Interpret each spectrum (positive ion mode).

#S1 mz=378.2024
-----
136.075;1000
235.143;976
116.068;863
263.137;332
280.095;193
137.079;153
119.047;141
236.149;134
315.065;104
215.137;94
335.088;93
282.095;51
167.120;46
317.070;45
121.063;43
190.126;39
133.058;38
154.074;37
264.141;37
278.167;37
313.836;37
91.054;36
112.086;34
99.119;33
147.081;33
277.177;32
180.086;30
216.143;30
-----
[M+H]+ of C19H27N3O5; a weak lead is Tyr-Val-Pro, CC(C)C(NC(=O)C(N)Cc1ccc(O)cc1)C(=O)N1CCCC1C(=O)O or something close to it. Likely class: Carboxylic acids and derivatives. Retention 1.7 min.
Ranked candidates for C19H27N3O5 [M+H]+: Tyr-Val-Pro, CC(C)C(NC(=O)C(N)Cc1ccc(O)cc1)C(=O)N1CCCC1C(=O)O, p=68%; Val-Tyr-Pro, CC(C)C(N)C(=O)NC(Cc1ccc(O)cc1)C(=O)N1CCCC1C(=O)O, p=12%; none of these, p=20%
Annotated peaks: 263.137 C14H19N2O3+; 235.143 C13H19N2O2+; 215.137 C10H19N2O3+; 136.075 C8H10NO+

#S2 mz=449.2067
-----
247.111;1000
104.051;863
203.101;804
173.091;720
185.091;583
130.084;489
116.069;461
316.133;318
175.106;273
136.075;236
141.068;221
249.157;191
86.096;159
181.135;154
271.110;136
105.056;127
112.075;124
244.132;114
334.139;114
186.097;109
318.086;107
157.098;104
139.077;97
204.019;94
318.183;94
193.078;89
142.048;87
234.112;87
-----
Likely formula C18H32N4O7S ([M+H]+, ion C18H33N4O7S+). A better scan would help confirm this. Retention 1.8 min.
Ranked candidates for C18H32N4O7S [M+H]+: CSCCC(NC(=O)C(NC(=O)C(N)C(C)O)C(C)O)C(=O)N1CCCC1C(=O)O, p=21%; none of these, p=79%
Annotated peaks: 316.133 C13H22N3O4S+; 271.110 C12H19N2O3S+; 247.111 C10H19N2O3S+; 244.132 C15H18NO2+; 234.112 C13H16NO3+; 203.101 C8H15N2O4+; 193.078 C10H13N2S+; 185.091 C8H13N2O3+; 181.135 C10H17N2O+; 175.106 C7H15N2O3+; 173.091 C7H13N2O3+; 157.098 C7H13N2O2+; 136.075 C8H10NO+; 112.075 C6H10NO+; 104.051 C4H10NS+; 86.096 C5H12N+

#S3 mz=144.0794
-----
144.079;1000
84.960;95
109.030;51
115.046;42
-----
Tentative composition C10H10N+. A better scan would help confirm this. Retention 1.5 min.

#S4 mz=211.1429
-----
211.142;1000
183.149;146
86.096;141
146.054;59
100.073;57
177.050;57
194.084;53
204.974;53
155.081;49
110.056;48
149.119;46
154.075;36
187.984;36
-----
Composition C11H19N2O2+; not identified further. A better scan would help confirm this. Retention 1.7 min.

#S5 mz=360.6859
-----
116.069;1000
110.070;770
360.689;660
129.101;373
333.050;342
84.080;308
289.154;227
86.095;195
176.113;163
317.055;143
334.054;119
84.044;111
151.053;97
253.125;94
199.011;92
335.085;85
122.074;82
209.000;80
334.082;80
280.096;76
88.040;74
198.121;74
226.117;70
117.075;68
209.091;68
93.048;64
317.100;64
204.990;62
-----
Low-mass fragments fit 88.040 C3H6NO2+, 86.095 C5H12N+, 84.080 C5H10N+. Often a marker: 86.095 (leucine or isoleucine immonium), 84.080 (lysine or pipecolate immonium); isomers are possible. Retention 1.6 min.

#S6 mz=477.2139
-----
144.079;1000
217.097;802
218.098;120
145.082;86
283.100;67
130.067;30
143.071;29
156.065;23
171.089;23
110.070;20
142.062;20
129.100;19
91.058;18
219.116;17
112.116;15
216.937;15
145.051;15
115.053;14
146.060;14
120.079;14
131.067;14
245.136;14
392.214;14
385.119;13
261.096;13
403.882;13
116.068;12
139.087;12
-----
Tentative composition C26H29N4O5+. Retention 1.5 min.
Annotated peaks: 283.100 C11H15N4O5+; 217.097 C12H13N2O2+; 144.079 C10H10N+

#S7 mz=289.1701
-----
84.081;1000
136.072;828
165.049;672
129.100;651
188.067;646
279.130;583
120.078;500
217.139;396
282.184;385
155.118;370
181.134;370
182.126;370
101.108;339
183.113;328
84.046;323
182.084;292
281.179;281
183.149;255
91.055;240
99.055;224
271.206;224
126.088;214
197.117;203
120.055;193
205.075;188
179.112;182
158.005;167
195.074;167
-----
Low-mass fragments fit 101.108 C5H13N2+, 99.055 C4H7N2O+, 91.055 C7H7+, 84.081 C5H10N+. Often a marker: 91.055 (benzyl or tropylium), 84.081 (lysine or pipecolate immonium); isomers are possible. Retention 1.8 min.

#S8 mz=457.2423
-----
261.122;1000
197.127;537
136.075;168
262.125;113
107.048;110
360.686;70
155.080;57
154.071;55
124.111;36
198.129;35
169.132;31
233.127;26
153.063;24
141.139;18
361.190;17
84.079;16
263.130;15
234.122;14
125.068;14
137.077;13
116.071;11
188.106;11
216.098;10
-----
[M+H]+ of C24H32N4O5; a weak lead is Mabetailiamide, CC(C)C1NC(=O)C2CCCN2C(=O)C(Cc2ccc(O)cc2)NC(=O)C2CCCN2C1=O or something close to it. Likely class: Carboxylic acids and derivatives. Retention 1.6 min.
Ranked candidates for C24H32N4O5 [M+H]+: Mabetailiamide, CC(C)C1NC(=O)C2CCCN2C(=O)C(Cc2ccc(O)cc2)NC(=O)C2CCCN2C1=O, p=59%; none of these, p=41%
Annotated peaks: 261.122 C14H17N2O3+; 197.127 C10H17N2O2+; 155.080 C7H11N2O2+; 154.071 C4H12NO5+; 136.075 C8H10NO+

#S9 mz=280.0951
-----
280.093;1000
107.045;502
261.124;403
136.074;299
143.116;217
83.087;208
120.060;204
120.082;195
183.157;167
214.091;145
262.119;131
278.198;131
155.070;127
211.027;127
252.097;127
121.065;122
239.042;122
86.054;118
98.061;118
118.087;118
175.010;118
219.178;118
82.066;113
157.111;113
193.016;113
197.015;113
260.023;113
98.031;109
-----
Low-mass fragments fit 118.087 C5H12NO2+, 98.061 C5H8NO+, 82.066 C5H8N+. Retention 1.6 min.

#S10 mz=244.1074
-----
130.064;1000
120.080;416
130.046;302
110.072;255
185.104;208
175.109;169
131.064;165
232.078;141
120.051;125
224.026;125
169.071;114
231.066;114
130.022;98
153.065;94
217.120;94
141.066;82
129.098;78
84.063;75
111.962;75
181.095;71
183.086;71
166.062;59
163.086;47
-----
Tentative composition C13H14N3O2+. A better scan would help confirm this. Retention 1.8 min.
Annotated peaks: 166.062 C7H8N3O2+ (loss of C6H6); 163.086 C9H11N2O+ (loss of C4H3NO); 153.065 C7H9N2O2+ (loss of C6H5N); 141.066 C6H9N2O2+; 130.064 C9H8N+; 120.080 C8H10N+

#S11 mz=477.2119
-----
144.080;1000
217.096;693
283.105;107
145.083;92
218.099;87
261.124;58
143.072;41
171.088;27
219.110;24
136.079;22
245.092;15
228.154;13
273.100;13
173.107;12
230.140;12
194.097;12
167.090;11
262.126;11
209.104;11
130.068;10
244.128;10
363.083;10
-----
Tentative composition C26H29N4O5+. Retention 1.5 min.
Annotated peaks: 217.096 C12H13N2O2+; 144.080 C10H10N+

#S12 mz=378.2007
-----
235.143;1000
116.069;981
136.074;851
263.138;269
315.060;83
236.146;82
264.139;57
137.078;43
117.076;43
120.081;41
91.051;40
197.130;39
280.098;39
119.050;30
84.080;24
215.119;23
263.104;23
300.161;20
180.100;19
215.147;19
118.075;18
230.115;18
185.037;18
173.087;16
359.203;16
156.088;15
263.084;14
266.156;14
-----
[M+H]+ of C19H27N3O5; a weak lead is Tyr-Val-Pro, CC(C)C(NC(=O)C(N)Cc1ccc(O)cc1)C(=O)N1CCCC1C(=O)O or something close to it. Likely class: Carboxylic acids and derivatives. Retention 1.7 min.
Ranked candidates for C19H27N3O5 [M+H]+: Tyr-Val-Pro, CC(C)C(NC(=O)C(N)Cc1ccc(O)cc1)C(=O)N1CCCC1C(=O)O, p=69%; Val-Tyr-Pro, CC(C)C(N)C(=O)NC(Cc1ccc(O)cc1)C(=O)N1CCCC1C(=O)O, p=12%; none of these, p=19%
Annotated peaks: 263.138 C14H19N2O3+; 235.143 C13H19N2O2+; 136.074 C8H10NO+; 120.081 C8H10N+; 116.069 C5H10NO2+

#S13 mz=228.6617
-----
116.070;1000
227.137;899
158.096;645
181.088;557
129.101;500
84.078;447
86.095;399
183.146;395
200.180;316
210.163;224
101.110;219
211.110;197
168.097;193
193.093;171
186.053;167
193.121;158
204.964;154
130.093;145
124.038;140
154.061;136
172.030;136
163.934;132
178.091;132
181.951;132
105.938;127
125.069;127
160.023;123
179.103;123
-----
Unknown. Retention 1.9 min.

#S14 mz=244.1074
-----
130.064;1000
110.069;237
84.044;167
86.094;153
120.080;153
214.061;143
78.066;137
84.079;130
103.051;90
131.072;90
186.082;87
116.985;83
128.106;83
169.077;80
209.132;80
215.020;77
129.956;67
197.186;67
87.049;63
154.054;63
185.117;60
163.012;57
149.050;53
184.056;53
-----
Tentative composition C13H14N3O2+. A better scan would help confirm this. Retention 1.8 min.
Annotated peaks: 214.061 C11H8N3O2+ (loss of C2H6); 169.077 C11H9N2+ (loss of C2H5NO2); 130.064 C9H8N+; 120.080 C8H10N+; 110.069 C5H8N3+; 103.051 C3H7N2O2+; 84.044 C4H6NO+

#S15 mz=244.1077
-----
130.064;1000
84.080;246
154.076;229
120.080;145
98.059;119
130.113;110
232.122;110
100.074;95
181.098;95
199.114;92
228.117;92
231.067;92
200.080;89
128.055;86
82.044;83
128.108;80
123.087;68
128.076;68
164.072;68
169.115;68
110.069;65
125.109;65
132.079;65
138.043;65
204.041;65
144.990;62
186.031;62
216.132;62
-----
Tentative composition C13H14N3O2+. Retention 1.8 min.
Annotated peaks: 200.080 C11H10N3O+ (loss of C2H4O); 164.072 C9H10NO2+ (loss of C4H4N2); 130.064 C9H8N+; 120.080 C8H10N+; 100.074 C5H10NO+; 98.059 C5H8NO+; 84.080 C5H10N+

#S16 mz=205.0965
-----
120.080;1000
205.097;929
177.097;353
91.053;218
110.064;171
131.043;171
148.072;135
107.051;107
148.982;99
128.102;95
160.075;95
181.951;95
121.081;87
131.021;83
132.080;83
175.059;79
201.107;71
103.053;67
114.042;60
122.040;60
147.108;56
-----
Likely formula C11H12N2O2 ([M+H]+, ion C11H13N2O2+). A better scan would help confirm this. Retention 1.5 min.
Ranked candidates for C11H12N2O2 [M+H]+: O=C1CNC(=O)C(Cc2ccccc2)N1, p=38%; 5-benzyl-1,3-diazinane-4,6-dione, O=C1NCNC(=O)C1Cc1ccccc1, p=3%; none of these, p=59%
Annotated peaks: 205.097 C11H13N2O2+ precursor; 160.075 C10H10NO+ (loss of CH3NO); 132.080 C9H10N+ (loss of C2H3NO2); 120.080 C8H10N+ (loss of C3H3NO2); 103.053 C8H7+; 91.053 C7H7+

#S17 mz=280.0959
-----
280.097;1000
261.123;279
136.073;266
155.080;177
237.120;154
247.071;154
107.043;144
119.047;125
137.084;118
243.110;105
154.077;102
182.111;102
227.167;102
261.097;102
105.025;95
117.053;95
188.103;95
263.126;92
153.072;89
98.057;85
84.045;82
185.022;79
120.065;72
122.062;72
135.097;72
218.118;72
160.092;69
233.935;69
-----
Low-mass fragments fit 120.065 C4H10NO3+, 117.053 C5H9O3+, 84.045 C4H6NO+. Often a marker: 84.045 (glutamate or glutamine fragment); isomers are possible. Retention 1.5 min.

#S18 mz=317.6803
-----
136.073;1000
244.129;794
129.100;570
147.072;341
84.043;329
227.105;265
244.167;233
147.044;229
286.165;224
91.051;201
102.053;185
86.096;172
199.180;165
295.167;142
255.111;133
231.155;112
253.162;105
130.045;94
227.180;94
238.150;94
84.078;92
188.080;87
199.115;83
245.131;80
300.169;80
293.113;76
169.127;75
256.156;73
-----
Low-mass fragments fit 102.053 C4H8NO2+, 86.096 C5H12N+. Often a marker: 86.096 (leucine or isoleucine immonium); isomers are possible. Retention 1.7 min.

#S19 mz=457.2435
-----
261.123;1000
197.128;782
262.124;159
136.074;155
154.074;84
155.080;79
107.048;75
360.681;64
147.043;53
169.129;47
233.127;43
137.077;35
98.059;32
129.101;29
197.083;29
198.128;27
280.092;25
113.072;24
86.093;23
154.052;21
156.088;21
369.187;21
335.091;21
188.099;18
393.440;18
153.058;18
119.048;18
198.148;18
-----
[M+H]+ of C24H32N4O5; a weak lead is Mabetailiamide, CC(C)C1NC(=O)C2CCCN2C(=O)C(Cc2ccc(O)cc2)NC(=O)C2CCCN2C1=O or something close to it. Likely class: Carboxylic acids and derivatives. Retention 1.6 min.
Ranked candidates for C24H32N4O5 [M+H]+: Mabetailiamide, CC(C)C1NC(=O)C2CCCN2C(=O)C(Cc2ccc(O)cc2)NC(=O)C2CCCN2C1=O, p=58%; none of these, p=42%
Annotated peaks: 261.123 C14H17N2O3+; 233.127 C13H17N2O2+; 197.128 C10H17N2O2+; 155.080 C7H11N2O2+; 147.043 C9H7O2+

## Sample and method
Study organism: Escherichia coli
MS platform: maXis 4G
Preparation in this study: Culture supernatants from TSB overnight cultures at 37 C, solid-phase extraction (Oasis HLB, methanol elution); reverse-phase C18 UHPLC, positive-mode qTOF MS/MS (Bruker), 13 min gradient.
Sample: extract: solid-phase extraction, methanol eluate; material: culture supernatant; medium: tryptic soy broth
Data set: AMG Bloom Attack
Keywords: bacteria, cultures, bloom
